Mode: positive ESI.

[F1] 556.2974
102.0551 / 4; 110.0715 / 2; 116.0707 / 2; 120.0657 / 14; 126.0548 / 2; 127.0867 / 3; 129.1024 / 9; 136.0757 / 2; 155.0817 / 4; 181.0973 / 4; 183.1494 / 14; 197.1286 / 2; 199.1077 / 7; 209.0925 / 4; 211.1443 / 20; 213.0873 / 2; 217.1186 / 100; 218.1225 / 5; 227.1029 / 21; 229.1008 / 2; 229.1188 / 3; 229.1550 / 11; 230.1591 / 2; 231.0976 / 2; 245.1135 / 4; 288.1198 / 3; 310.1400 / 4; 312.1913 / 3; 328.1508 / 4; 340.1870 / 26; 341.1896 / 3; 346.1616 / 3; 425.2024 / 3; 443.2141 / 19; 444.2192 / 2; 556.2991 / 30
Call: Likely formula C25H41N5O9 ([M+H]+, ion C25H42N5O9+). Estimated probability 0.79. RT = 1.8 min.
Chance of each structure for C25H41N5O9 [M+H]+: CC(C)CC(NC(=O)C1CCCN1C(=O)C(N)CCC(=O)O)C(=O)NC(C(=O)N1CCCC1C(=O)O)C(C)O (in silico), p=0.11 | none of these, p=0.89
Peak assignments: 102.0551: C4H8NO2+ | 120.0657: C4H10NO3+ | 129.1024: C6H13N2O+ | 181.0973: C9H13N2O2+ | 183.1494: C10H19N2O+ | 199.1077: C9H15N2O3+ | 209.0925: C10H13N2O3+ | 211.1443: C11H19N2O2+ | 217.1186: C9H17N2O4+ | 227.1029: C10H15N2O4+ | 229.1550: C11H21N2O3+ | 245.1135: C10H17N2O5+ | 310.1400: C14H20N3O5+ | 340.1870: C16H26N3O5+ | 443.2141: C19H31N4O8+ | 556.2991: precursor

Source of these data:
Source: Pseudomonas sp. GM67
Instrument: Q Exactive
Extract: methanol-water (1:1)
Medium: R2A
Method: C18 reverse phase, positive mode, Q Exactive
Material: culture supernatant
Strain: Pseudomonas sp. GM67
Dataset: Populus trees 153 microbial isolates
Keywords: Populus tree, Plant-microbiome
